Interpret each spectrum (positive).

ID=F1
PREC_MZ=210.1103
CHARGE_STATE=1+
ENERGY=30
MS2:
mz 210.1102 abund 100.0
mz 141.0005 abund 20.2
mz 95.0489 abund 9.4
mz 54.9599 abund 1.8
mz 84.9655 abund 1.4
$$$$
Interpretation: Best ion formula, uncertain: C9H17NNaO3+. This ion alone may not settle the call. RT 0.4 min.

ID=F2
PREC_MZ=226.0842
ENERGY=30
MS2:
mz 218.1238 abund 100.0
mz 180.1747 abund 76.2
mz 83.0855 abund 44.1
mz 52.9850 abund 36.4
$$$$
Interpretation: Composition C9H17KNO3+; not identified further. This ion alone may not settle the call. RT 0.4 min.

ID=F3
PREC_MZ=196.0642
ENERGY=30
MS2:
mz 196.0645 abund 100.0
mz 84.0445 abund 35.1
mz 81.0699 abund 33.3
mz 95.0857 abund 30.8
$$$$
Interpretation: C6H14NO4S+; most likely C6H13NO4S as [M+H]+. No structure assigned. A better scan would help confirm this. The spectrum may be mixed. RT 0.4 min.
Chance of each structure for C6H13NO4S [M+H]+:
- 10% MES, O=S(=O)(O)CCN1CCOCC1
- 90% none of these
Peak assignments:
- 196.0645 = C6H14NO4S+ precursor
- 84.0445 = C4H6NO+
- 81.0699 = C6H9+

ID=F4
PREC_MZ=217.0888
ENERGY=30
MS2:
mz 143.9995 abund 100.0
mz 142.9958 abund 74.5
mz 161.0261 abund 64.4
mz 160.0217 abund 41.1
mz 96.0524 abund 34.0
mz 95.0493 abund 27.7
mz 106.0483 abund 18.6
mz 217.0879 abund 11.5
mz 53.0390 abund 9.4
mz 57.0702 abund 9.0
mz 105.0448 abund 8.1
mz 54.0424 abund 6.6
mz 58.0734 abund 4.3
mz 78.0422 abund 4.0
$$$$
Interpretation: Reads as magnesium adduct ion (MgC4H16N3O4Na+). RT 0.4 min.

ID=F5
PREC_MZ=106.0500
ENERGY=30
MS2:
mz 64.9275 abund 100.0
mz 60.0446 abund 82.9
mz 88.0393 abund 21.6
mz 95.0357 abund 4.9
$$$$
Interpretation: C3H8NO3+; most likely C3H7NO3 as [M+H]+. No structure assigned. RT 0.5 min.
Chance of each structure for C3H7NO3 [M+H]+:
- 40% SERINE, NC(CO)C(=O)O
- 60% none of these
Peak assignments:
- 88.0393 = C3H6NO2+ loss of H2O
- 60.0446 = C2H6NO+ loss of CH2O2

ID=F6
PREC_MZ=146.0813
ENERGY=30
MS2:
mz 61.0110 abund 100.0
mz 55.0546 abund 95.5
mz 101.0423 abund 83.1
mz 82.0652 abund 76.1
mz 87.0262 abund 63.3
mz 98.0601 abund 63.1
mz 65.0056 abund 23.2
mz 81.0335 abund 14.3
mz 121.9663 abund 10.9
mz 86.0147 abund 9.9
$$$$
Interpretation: Composition C6H12NO3+; not identified further. The spectrum may be mixed. RT 0.5 min.

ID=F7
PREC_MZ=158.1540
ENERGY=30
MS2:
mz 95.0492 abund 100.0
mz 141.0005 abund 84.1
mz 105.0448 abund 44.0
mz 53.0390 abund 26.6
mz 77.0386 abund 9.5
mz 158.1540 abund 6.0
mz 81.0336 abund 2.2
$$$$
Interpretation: Best ion formula, uncertain: C9H20NO+. This spectrum alone may not be enough to confirm it. Much of the strong signal is not assigned to this ion. The spectrum may be mixed. RT 0.5 min.

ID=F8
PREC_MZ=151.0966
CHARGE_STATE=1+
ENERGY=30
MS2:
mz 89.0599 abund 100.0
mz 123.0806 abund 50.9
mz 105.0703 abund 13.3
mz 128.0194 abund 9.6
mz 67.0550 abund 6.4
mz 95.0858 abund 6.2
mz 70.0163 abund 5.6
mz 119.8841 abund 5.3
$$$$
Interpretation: [M+H]+ of C6H14O4; best candidate, uncertain: Triethylene glycol, OCCOCCOCCO. Class: Organooxygen compounds. RT 0.5 min.
Chance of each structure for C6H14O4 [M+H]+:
- 66% Triethylene glycol, OCCOCCOCCO
- 34% none of these
Peak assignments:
- 89.0599 = C4H9O2+ loss of C2H6O2
- 67.0550 = C5H7+ loss of CH8O4

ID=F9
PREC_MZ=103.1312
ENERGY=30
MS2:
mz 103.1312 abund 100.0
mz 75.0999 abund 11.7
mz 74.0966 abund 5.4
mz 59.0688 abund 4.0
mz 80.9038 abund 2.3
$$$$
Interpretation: Composition C6H16N+; not identified further. What was isolated is the M+1 isotope of that ion. RT 0.5 min.

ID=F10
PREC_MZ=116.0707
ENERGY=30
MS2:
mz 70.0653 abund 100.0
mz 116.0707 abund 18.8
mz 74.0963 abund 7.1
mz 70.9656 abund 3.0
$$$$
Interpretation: C5H10NO2+; most likely C5H9NO2 as [M+H]+. No structure assigned. Class: Carboxylic acids and derivatives. RT 0.5 min.
Chance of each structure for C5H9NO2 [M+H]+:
- 36% Proline, O=C(O)C1CCCN1
- 64% none of these
Peak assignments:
- 116.0707 = C5H10NO2+ precursor
- 70.0653 = C4H8N+ loss of CH2O2

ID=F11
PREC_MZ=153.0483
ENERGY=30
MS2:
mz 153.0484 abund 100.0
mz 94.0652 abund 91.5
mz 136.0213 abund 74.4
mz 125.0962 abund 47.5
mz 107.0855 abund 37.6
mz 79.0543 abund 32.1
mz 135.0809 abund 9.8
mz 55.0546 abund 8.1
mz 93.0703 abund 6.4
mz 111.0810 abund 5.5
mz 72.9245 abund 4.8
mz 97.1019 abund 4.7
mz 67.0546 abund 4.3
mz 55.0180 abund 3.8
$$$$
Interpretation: [M+H]+ of C7H8N2S; best candidate, uncertain: 1-Phenyl-2-thiourea, NC(=S)Nc1ccccc1. Class: Benzene and substituted derivatives. RT 0.5 min.
Chance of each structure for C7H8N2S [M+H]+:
- 69% 1-Phenyl-2-thiourea, NC(=S)Nc1ccccc1
- 31% none of these
Peak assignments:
- 153.0484 = C7H9N2S+ precursor
- 136.0213 = C7H6NS+ loss of NH3
- 94.0652 = C6H8N+ loss of CHNS
- 93.0703 = C7H9+ loss of N2S
- 79.0543 = C6H7+ loss of CH2N2S
- 67.0546 = C5H7+ loss of C2H2N2S
- 55.0546 = C4H7+ loss of C3H2N2S

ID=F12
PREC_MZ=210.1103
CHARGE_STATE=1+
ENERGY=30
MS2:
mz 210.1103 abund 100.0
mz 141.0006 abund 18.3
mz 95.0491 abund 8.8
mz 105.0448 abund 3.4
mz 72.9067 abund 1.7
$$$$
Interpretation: Best ion formula, uncertain: C9H17NNaO3+. This ion alone may not settle the call. RT 0.5 min.

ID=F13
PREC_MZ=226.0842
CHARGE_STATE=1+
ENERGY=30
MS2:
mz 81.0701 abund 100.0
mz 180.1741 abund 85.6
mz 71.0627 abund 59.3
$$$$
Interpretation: Composition C9H17KNO3+; not identified further. This ion alone may not settle the call. RT 0.5 min.

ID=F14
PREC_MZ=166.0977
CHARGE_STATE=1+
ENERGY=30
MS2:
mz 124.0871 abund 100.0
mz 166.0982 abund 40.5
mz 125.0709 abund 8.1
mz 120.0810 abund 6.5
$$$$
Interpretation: C8H12N3O+; most likely C8H11N3O as [M+H]+. No structure assigned. RT 0.5 min.
Peak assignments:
- 166.0982 = C8H12N3O+ precursor
- 125.0709 = C6H9N2O+ loss of C2H3N
- 124.0871 = C6H10N3+ loss of C2H2O

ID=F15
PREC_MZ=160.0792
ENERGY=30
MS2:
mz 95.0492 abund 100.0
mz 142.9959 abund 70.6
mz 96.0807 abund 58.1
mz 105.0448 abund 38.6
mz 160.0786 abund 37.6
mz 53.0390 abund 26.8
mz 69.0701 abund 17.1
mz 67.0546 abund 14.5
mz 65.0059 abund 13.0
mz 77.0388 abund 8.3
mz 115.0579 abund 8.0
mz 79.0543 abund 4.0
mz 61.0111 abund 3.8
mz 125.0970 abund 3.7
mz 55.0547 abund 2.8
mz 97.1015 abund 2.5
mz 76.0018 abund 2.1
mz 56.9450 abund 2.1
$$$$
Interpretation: Tentatively 6-methylsulfinylhexanenitrile, C[S+]([O-])CCCCCC#N or a related isomer (C7H13NOS, [M+H]+). RT 0.5 min.
Chance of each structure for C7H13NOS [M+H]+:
- 37% 6-methylsulfinylhexanenitrile, C[S+]([O-])CCCCCC#N
- 7% 6-(methylthio)hexanenitrile oxide, CSCCCCCC#[N+][O-]
- 56% none of these
Peak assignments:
- 160.0786 = C7H14NOS+ precursor
- 115.0579 = C6H11S+ loss of CH3NO
- 96.0807 = C6H10N+ loss of CH4OS
- 95.0492 = C6H7O+ loss of CH7NS
- 77.0388 = C6H5+ loss of CH9NOS
- 69.0701 = C5H9+ loss of C2H5NOS
- 67.0546 = C5H7+ loss of C2H7NOS
- 65.0059 = CH5OS+ loss of C6H9N
- 53.0390 = C4H5+

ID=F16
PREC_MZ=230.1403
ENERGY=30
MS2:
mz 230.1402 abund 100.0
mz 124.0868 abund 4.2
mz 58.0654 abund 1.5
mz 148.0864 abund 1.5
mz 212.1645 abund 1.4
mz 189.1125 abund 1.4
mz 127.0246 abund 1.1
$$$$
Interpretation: Best ion formula, uncertain: C12H16N5+. A better scan would help confirm this. RT 0.5 min.
Peak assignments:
- 230.1402 = C12H16N5+ precursor
- 148.0864 = C8H10N3+ loss of C4H6N2
- 124.0868 = C6H10N3+
- 58.0654 = C3H8N+

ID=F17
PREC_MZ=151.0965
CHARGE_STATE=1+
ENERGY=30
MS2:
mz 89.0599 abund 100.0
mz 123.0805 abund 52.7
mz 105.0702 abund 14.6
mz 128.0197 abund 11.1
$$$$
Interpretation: [M+H]+ of C6H14O4; best candidate, uncertain: Triethylene glycol, OCCOCCOCCO. RT 0.5 min.
Chance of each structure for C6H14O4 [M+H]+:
- 67% Triethylene glycol, OCCOCCOCCO
- 33% none of these
Peak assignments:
- 89.0599 = C4H9O2+ loss of C2H6O2

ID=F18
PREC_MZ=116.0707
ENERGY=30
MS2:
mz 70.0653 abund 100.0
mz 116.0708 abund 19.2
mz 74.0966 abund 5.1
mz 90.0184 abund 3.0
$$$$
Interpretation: C5H10NO2+; most likely C5H9NO2 as [M+H]+. No structure assigned. RT 0.5 min.
Chance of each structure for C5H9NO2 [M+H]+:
- 36% Proline, O=C(O)C1CCCN1
- 64% none of these
Peak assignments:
- 116.0708 = C5H10NO2+ precursor
- 70.0653 = C4H8N+ loss of CH2O2

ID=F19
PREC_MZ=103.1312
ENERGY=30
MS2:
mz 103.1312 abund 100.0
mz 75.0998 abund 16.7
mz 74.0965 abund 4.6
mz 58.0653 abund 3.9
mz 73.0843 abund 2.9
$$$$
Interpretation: Composition C6H16N+; not identified further. What was isolated is the M+1 isotope of that ion. RT 0.5 min.

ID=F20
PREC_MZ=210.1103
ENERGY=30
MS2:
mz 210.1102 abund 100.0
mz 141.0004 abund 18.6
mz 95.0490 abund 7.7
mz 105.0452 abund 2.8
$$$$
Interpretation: Composition C9H17NNaO3+; not identified further. This ion alone may not settle the call. RT 0.5 min.

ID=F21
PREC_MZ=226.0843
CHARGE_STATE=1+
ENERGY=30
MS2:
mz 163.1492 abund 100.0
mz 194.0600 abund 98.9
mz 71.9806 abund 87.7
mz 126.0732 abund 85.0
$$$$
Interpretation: Composition C9H17KNO3+; not identified further. This ion alone may not settle the call. RT 0.5 min.

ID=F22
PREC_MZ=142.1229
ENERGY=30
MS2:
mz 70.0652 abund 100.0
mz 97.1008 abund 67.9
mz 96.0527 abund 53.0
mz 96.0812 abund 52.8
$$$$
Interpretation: C8H16NO+; most likely C8H15NO as [M+H]+. No structure assigned. The spectrum may be mixed. RT 0.5 min.
Peak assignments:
- 97.1008 = C7H13+ loss of CH3NO
- 96.0812 = C6H10N+ loss of C2H6O
- 70.0652 = C4H8N+ loss of C4H8O

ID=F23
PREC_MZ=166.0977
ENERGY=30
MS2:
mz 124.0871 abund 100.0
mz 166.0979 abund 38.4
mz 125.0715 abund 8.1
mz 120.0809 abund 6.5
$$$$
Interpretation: C8H12N3O+; most likely C8H11N3O as [M+H]+. No structure assigned. RT 0.5 min.
Peak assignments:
- 166.0979 = C8H12N3O+ precursor
- 125.0715 = C6H9N2O+ loss of C2H3N
- 124.0871 = C6H10N3+ loss of C2H2O

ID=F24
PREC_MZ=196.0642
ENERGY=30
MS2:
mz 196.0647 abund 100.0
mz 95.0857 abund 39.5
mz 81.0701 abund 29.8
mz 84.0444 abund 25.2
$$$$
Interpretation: Best ion formula, uncertain: C6H14NO4S+. A better scan would help confirm this. The spectrum may be mixed. RT 0.6 min.
Peak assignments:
- 196.0647 = C6H14NO4S+ precursor
- 84.0444 = C4H6NO+
- 81.0701 = C6H9+

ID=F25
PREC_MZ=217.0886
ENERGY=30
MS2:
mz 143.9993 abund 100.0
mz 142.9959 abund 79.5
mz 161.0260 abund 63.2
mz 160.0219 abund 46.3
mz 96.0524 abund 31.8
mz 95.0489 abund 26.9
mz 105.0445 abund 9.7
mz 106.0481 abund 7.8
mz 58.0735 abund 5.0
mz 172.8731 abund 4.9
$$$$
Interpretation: Reads as magnesium adduct ion (MgC4H16N3O4Na+). RT 0.6 min.

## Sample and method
Source: Arabidopsis thaliana
MS platform: Thermo Q Exactive HF hybrid Orbitrap
Material: plant tissue
Method: HILIC amide, positive mode
Project: Arabidopsis Nit1 knockout metabolomics
